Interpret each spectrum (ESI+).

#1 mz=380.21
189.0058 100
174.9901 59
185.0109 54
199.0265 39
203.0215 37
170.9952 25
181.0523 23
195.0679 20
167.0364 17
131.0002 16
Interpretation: Reads as metal adduct ion. (p = 0.54). Retention 468 s.

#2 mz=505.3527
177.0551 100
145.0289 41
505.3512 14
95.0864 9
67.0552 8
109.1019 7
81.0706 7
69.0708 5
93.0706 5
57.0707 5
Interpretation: Low-mass fragments fit 109.1019 C8H13+, 81.0706 C6H9+. Retention 474 s.

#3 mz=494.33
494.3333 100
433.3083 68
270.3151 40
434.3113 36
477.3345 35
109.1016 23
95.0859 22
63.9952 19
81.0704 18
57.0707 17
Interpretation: Best ion formula, uncertain: C30H46NaO4+. What was isolated is the M+1 isotope of that ion. (p = 0.73). Retention 470 s.

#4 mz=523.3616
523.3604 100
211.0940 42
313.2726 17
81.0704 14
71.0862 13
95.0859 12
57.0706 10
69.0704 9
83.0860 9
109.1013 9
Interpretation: Low-mass fragments fit 109.1013 C8H13+, 95.0859 C7H11+, 83.0860 C6H11+, 81.0704 C6H9+, 71.0862 C5H11+, 69.0704 C5H9+, 57.0706 C4H9+. Retention 472 s.

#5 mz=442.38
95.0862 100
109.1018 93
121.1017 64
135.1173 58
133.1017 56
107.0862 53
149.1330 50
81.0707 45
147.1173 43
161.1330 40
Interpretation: Low-mass fragments fit 161.1330 C12H17+, 149.1330 C11H17+, 147.1173 C11H15+, 109.1018 C8H13+, 107.0862 C8H11+, 95.0862 C7H11+, 81.0707 C6H9+. Retention 465 s.

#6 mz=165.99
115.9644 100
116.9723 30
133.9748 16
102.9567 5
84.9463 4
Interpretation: Reads as inorganic or metal-containing ion. (p = 0.80). Retention 468 s.

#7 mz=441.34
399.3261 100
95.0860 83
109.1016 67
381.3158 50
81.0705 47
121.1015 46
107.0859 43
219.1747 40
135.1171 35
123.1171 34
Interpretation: Low-mass fragments fit 123.1171 C9H15+, 109.1016 C8H13+, 107.0859 C8H11+, 95.0860 C7H11+, 81.0705 C6H9+. Retention 462 s.

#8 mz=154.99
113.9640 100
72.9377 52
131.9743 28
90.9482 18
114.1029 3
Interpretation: Reads as inorganic or metal-containing ion. (p = 0.80). Retention 471 s.

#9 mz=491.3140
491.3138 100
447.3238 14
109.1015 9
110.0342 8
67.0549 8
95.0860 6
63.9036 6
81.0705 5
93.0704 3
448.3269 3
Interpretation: Low-mass fragments fit 109.1015 C8H13+, 95.0860 C7H11+, 93.0704 C7H9+, 81.0705 C6H9+, 67.0549 C5H7+. Retention 463 s.

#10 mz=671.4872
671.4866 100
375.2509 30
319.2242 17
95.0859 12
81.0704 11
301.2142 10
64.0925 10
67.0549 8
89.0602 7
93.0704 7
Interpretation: Low-mass fragments fit 95.0859 C7H11+, 93.0704 C7H9+, 89.0602 C4H9O2+, 81.0704 C6H9+, 67.0549 C5H7+. Retention 474 s.

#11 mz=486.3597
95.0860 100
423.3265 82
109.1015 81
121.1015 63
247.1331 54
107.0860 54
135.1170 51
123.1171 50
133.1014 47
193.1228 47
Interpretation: Low-mass fragments fit 123.1171 C9H15+, 109.1015 C8H13+, 107.0860 C8H11+, 95.0860 C7H11+. Retention 463 s.

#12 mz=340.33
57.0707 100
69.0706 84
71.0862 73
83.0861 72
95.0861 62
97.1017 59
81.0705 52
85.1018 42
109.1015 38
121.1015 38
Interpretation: Low-mass fragments fit 109.1015 C8H13+, 97.1017 C7H13+, 95.0861 C7H11+, 85.1018 C6H13+, 83.0861 C6H11+, 81.0705 C6H9+, 71.0862 C5H11+, 69.0706 C5H9+. Retention 462 s.

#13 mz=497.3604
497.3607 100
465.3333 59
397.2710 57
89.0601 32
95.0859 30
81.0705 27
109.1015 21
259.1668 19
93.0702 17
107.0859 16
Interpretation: Low-mass fragments fit 109.1015 C8H13+, 107.0859 C8H11+, 95.0859 C7H11+, 93.0702 C7H9+, 89.0601 C4H9O2+, 81.0705 C6H9+. Retention 462 s.

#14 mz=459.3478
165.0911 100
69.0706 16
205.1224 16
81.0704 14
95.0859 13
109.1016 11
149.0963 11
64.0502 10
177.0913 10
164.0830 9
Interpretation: Low-mass fragments fit 149.0963 C10H13O+, 109.1016 C8H13+, 95.0859 C7H11+, 81.0704 C6H9+, 69.0706 C5H9+. Retention 472 s.

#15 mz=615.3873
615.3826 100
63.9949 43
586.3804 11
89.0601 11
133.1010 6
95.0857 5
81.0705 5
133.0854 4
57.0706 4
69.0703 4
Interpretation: Low-mass fragments fit 95.0857 C7H11+, 89.0601 C4H9O2+, 81.0705 C6H9+, 69.0703 C5H9+, 57.0706 C4H9+. Retention 467 s.

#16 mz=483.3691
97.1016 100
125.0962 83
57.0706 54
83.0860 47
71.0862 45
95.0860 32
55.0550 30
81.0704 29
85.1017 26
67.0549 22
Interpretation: Low-mass fragments fit 125.0962 C8H13O+, 97.1016 C7H13+, 95.0860 C7H11+, 85.1017 C6H13+, 83.0860 C6H11+, 81.0704 C6H9+, 71.0862 C5H11+, 67.0549 C5H7+, 57.0706 C4H9+, 55.0550 C4H7+. Retention 472 s.

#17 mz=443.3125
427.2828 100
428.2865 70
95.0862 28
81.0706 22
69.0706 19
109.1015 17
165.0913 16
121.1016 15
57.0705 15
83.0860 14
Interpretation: Low-mass fragments fit 109.1015 C8H13+, 95.0862 C7H11+, 83.0860 C6H11+, 81.0706 C6H9+, 69.0706 C5H9+, 57.0705 C4H9+. Retention 473 s.

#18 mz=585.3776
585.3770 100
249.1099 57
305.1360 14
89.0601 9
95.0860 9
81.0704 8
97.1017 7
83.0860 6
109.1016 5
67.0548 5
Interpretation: Low-mass fragments fit 109.1016 C8H13+, 97.1017 C7H13+, 95.0860 C7H11+, 89.0601 C4H9O2+, 83.0860 C6H11+, 81.0704 C6H9+, 67.0548 C5H7+. Retention 468 s.

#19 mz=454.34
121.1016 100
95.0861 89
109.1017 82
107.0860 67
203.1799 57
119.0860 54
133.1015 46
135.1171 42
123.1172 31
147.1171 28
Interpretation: Composition C30H45O3+; not identified further. What was isolated is the M+1 isotope of that ion. (p = 0.94). Retention 469 s.

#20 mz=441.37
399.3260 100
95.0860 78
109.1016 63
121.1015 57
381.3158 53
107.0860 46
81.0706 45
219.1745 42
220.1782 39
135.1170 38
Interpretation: Low-mass fragments fit 109.1016 C8H13+, 107.0860 C8H11+, 95.0860 C7H11+, 81.0706 C6H9+. Retention 462 s.

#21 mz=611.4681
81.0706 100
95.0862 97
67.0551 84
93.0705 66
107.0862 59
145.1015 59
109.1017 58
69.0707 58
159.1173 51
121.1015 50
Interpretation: Low-mass fragments fit 159.1173 C12H15+, 145.1015 C11H13+, 109.1017 C8H13+, 107.0862 C8H11+, 95.0862 C7H11+, 93.0705 C7H9+, 81.0706 C6H9+. Retention 463 s.

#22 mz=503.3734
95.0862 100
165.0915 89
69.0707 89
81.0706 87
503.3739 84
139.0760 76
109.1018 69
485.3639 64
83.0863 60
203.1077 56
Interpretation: Low-mass fragments fit 165.0915 C10H13O2+, 139.0760 C8H11O2+, 109.1018 C8H13+, 95.0862 C7H11+, 83.0863 C6H11+, 81.0706 C6H9+. Retention 476 s.

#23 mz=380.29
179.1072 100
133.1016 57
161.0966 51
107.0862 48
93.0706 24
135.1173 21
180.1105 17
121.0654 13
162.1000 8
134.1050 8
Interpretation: Low-mass fragments fit 121.0654 C8H9O+, 107.0862 C8H11+, 93.0706 C7H9+. Retention 465 s.

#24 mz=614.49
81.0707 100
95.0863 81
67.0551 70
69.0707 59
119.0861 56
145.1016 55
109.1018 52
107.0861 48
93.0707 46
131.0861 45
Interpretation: Low-mass fragments fit 145.1016 C11H13+, 131.0861 C10H11+, 119.0861 C9H11+, 109.1018 C8H13+, 107.0861 C8H11+, 95.0863 C7H11+, 93.0707 C7H9+, 81.0707 C6H9+. Retention 475 s.

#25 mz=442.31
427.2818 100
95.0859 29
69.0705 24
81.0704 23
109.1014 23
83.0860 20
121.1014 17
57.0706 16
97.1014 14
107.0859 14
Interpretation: Low-mass fragments fit 109.1014 C8H13+, 107.0859 C8H11+, 97.1014 C7H13+, 95.0859 C7H11+, 83.0860 C6H11+, 81.0704 C6H9+, 69.0705 C5H9+, 57.0706 C4H9+. Retention 473 s.

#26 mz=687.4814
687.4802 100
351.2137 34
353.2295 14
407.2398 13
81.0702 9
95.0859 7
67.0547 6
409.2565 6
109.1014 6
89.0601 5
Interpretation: Low-mass fragments fit 109.1014 C8H13+, 95.0859 C7H11+, 89.0601 C4H9O2+, 81.0702 C6H9+, 67.0547 C5H7+. Retention 463 s.

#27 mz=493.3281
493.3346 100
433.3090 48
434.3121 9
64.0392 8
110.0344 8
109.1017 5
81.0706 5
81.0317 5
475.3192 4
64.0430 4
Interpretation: Low-mass fragments fit 109.1017 C8H13+, 81.0706 C6H9+. Retention 469 s.

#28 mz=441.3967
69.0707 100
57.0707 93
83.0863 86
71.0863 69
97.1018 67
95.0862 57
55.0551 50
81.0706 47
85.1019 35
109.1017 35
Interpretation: Low-mass fragments fit 109.1017 C8H13+, 97.1018 C7H13+, 95.0862 C7H11+, 85.1019 C6H13+, 83.0863 C6H11+, 81.0706 C6H9+. Retention 476 s.

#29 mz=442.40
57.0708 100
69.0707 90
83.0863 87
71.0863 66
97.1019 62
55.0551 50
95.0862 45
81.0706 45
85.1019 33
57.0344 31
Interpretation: Low-mass fragments fit 97.1019 C7H13+, 95.0862 C7H11+, 85.1019 C6H13+, 83.0863 C6H11+, 81.0706 C6H9+. Retention 476 s.

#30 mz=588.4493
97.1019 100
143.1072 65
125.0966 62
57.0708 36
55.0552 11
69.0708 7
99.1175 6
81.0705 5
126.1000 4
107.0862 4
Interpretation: Low-mass fragments fit 143.1072 C8H15O2+, 125.0966 C8H13O+, 99.1175 C7H15+, 97.1019 C7H13+. Retention 476 s.

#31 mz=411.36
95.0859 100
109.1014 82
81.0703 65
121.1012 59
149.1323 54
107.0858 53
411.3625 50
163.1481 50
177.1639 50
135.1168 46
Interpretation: Low-mass fragments fit 163.1481 C12H19+, 149.1323 C11H17+, 109.1014 C8H13+, 107.0858 C8H11+, 95.0859 C7H11+, 81.0703 C6H9+. Retention 466 s.

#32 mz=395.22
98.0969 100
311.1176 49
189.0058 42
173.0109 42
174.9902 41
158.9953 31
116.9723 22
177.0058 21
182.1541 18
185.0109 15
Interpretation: Low-mass fragments fit 98.0969 C6H12N+. Retention 464 s.

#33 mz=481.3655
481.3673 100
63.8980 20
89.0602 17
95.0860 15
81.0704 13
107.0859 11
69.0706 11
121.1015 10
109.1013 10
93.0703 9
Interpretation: Low-mass fragments fit 109.1013 C8H13+, 107.0859 C8H11+, 95.0860 C7H11+, 93.0703 C7H9+, 89.0602 C4H9O2+, 81.0704 C6H9+, 69.0706 C5H9+. Retention 463 s.

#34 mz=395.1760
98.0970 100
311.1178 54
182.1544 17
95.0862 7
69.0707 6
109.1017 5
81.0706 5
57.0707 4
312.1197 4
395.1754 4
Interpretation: Low-mass fragments fit 109.1017 C8H13+, 98.0970 C6H12N+, 95.0862 C7H11+, 81.0706 C6H9+. Retention 470 s.

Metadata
Species: Euphorbiaceae
Instrument: Q-Exactive Plus
Study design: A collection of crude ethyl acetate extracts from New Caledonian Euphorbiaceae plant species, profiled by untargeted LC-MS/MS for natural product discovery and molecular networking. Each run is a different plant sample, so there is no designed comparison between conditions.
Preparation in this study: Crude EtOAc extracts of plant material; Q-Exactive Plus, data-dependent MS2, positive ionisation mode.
Method: Q-Exactive Plus, ddMS2, positive mode
Extract: ethyl acetate
Material: plant crude extract
Setting: New Caledonia
Title: New Caledonian Euphorbiaceae part1
Tags: euphorbiaceae, new-caledonia
MassIVE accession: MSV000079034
